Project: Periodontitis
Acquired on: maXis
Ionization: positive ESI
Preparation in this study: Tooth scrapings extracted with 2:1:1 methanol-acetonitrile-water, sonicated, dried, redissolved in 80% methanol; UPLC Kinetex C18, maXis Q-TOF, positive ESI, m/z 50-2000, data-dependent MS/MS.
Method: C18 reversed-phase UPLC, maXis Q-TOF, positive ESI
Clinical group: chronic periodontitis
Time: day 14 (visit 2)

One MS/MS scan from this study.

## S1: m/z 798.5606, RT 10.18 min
strong (>30%): 184.074 323.225 341.238 359.248 443.268 755.563 [C43H80O8P+]
medium (5-30%): 342.239 360.244 397.268 415.274 444.268 [C19H43NO8P+] 461.276 756.568 780.552 [C44H79NO8P+]
What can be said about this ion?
Tentatively the lipid PC 36:4;O (C44H80NO9P, [M+H]+).
